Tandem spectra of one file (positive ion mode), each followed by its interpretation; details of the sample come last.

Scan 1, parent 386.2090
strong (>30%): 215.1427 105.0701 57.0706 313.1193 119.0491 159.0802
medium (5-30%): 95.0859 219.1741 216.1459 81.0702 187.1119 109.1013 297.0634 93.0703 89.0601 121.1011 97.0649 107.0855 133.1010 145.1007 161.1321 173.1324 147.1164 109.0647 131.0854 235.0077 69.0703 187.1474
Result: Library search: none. Formula: undetermined. By mass alone: 173.1324 C13H17+, 159.0802 C11H11O+, 133.1010 C10H13+, 131.0854 C10H11+, 121.1011 C9H13+, 109.1013 C8H13+, 109.0647 C7H9O+, 107.0855 C8H11+, 105.0701 C8H9+, 97.0649 C6H9O+, 95.0859 C7H11+, 93.0703 C7H9+, 89.0601 C4H9O2+, 81.0702 C6H9+, 69.0703 C5H9+. RT = 2957 s

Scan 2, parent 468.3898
strong (>30%): 89.0601 133.0859
medium (5-30%): 219.1744 [C15H23O+] 71.0862 [C5H11+] 57.0706 [C4H9+] 177.1121 109.1015 [C8H13+] 95.0857 [C7H11+] 90.0633
weak (<5%): 85.1015 [C6H13+] 283.1740 134.0894 69.0704 [C5H9+] 67.0547 81.0704 87.0445 93.0700 145.1008 83.0858 239.1489 73.0651 195.1229 55.0549 123.1167 107.0856
Result: C24H54NO7+; most likely C24H50O7 as [M+NH4]+. No structure assigned. Class: Organooxygen compounds. RT = 2958 s.
Candidates for C24H50O7 [M+NH4]+, with the chance of each: Hexaethylene glycol monododecyl ether, CCCCCCCCCCCCOCCOCCOCCOCCOCCOCCO, p=0.32; not listed, p=0.68

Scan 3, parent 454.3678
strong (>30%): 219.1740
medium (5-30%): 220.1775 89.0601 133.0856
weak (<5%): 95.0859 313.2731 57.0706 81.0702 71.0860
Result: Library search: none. Ranked ion formulas (unconfirmed): C30H48NO2+ (70% of fragment height). By mass alone: 89.0601 C4H9O2+. RT = 2958 s

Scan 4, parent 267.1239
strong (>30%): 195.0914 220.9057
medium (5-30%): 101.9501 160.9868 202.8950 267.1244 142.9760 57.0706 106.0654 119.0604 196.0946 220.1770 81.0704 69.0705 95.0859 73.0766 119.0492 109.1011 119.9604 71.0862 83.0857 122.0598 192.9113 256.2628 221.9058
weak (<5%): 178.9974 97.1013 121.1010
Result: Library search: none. Formula: undetermined. By mass alone: 122.0598 C7H8NO+, 119.0604 C7H7N2+, 109.1011 C8H13+, 106.0654 C7H8N+, 95.0859 C7H11+, 83.0857 C6H11+, 81.0704 C6H9+, 73.0766 C3H9N2+. RT = 2960 s

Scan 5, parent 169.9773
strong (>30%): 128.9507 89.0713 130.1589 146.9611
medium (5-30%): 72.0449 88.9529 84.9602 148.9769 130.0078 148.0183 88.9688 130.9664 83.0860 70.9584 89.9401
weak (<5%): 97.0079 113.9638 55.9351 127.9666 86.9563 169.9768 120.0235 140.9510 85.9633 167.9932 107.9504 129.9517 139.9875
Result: Likely inorganic or metal-containing ion. RT = 2958 s

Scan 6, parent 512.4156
strong (>30%): 89.0601 [C4H9O2+] 133.0858 [C6H13O3+]
medium (5-30%): 219.1735 312.2885 123.1169 [C9H15+] 57.0706 [C4H9+] 340.3198 367.1791 177.1121 [C8H17O4+] 71.0859 [C5H11+] 81.0702 [C6H9+] 296.1387 116.1068 95.0858 [C7H11+] 109.1012 [C8H13+]
weak (<5%): 212.1176 283.2623 134.0896 67.0547 [C5H7+] 102.0914 83.0858 85.0289 90.0634 255.2314 105.0703 73.0289 229.0742 341.3231
Result: Ion formula probably C26H58NO8+. RT = 2960 s.
Candidates for C26H54O8 [M+NH4]+, with the chance of each: Dodecylheptaglycol, CCCCCCCCCCCCOCCOCCOCCOCCOCCOCCOCCO, p=0.35; not listed, p=0.65

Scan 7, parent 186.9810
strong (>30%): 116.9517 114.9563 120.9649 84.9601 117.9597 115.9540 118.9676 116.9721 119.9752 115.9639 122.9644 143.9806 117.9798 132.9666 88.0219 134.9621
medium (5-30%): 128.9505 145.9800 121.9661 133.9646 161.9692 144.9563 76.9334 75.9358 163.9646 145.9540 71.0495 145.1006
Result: Likely inorganic or metal-containing ion. RT = 2960 s

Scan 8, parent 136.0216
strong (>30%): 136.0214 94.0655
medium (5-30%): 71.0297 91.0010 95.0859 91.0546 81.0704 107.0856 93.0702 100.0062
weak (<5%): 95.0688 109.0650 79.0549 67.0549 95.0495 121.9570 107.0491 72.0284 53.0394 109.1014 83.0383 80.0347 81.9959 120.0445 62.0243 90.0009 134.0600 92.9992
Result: Ion formula probably C7H6NS+. The call may need more than this one scan. RT = 2957 s

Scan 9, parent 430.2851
strong (>30%): 219.1739 [C15H23O+] 212.1178 [C13H14N3+]
medium (5-30%): 220.1773 213.1212 430.2845 [C28H36N3O+ (precursor)]
Result: Ion formula probably C28H36N3O+. RT = 2956 s.
Candidates for C28H35N3O [M+H]+, with the chance of each: CC(C)(C)c1cc(CNC(=Nc2ccccc2)Nc2ccccc2)cc(C(C)(C)C)c1O (in silico), p=0.13; not listed, p=0.87

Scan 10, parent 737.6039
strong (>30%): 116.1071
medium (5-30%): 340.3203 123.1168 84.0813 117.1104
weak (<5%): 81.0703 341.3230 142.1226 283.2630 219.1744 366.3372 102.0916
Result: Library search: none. Ranked ion formulas (unconfirmed): C43H81N2O7+ (84% of fragment height). If C43H81N2O7+: fragments: 340.3203 C21H42NO2+, 142.1226 C8H16NO+, 123.1168 C9H15+, 116.1071 C6H14NO+, 84.0813 C5H10N+, 81.0703 C6H9+. RT = 2955 s

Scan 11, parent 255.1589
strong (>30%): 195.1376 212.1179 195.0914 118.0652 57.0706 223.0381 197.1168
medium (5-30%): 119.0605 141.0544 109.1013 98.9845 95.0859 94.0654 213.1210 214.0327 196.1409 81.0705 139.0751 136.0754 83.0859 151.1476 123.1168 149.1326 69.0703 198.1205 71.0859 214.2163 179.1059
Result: Ion formula probably C14H23O4+. Much of the strong signal is not assigned to this ion. RT = 2960 s

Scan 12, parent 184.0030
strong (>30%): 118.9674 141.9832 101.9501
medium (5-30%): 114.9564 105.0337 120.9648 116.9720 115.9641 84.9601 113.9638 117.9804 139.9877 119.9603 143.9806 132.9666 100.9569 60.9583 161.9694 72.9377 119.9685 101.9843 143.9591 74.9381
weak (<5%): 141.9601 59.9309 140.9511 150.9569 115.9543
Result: Likely inorganic or metal-containing ion. RT = 2955 s

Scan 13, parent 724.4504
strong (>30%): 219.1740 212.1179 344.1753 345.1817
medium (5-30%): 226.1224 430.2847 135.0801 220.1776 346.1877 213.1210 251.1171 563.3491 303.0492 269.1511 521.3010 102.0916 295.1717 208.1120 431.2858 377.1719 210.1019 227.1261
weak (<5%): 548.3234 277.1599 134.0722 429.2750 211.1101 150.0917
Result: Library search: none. Formula: undetermined. By mass alone: 135.0801 C9H11O+, 102.0916 C5H12NO+. RT = 2958 s

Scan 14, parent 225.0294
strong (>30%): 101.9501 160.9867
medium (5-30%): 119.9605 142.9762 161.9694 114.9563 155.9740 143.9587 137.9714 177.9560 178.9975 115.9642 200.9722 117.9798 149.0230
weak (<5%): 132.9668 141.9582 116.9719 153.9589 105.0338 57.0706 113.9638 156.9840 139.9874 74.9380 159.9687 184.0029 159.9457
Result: Likely inorganic or metal-containing ion. RT = 2956 s

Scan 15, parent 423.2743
strong (>30%): 89.0601 133.0858
medium (5-30%): 95.0859 [C7H11+] 81.0703 [C6H9+] 239.1489 [C10H23O6+] 297.0641 109.1012 [C8H13+] 212.1176 57.0706 [C4H9+] 93.0703 [C7H9+] 121.1011 [C9H13+] 97.0286 [C5H5O2+] 107.0859 [C8H11+] 99.0443 [C5H7O2+] 67.0547 [C5H7+] 119.0855 [C9H11+] 127.0389 [C6H7O3+] 235.0262 71.0861 [C5H11+] 133.1010 [C10H13+] 135.1165 [C10H15+] 69.0704 [C5H9+] 79.0545 [C6H7+] 123.1165 [C9H15+] 177.1115 151.0962 [C6H15O4+] 298.0679 105.0699 [C8H9+]
Result: Ion formula probably C24H39O6+. RT = 2960 s

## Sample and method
Sample origin: Nelumbo nucifera
Acquired on: Q Exactive
Study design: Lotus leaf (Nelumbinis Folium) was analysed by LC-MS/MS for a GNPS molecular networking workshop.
Run details: method: Q Exactive; material: leaf
Dataset: Workshop molecular network
Keywords: Lotus leaf (Nelumbinis Folium), GNPS
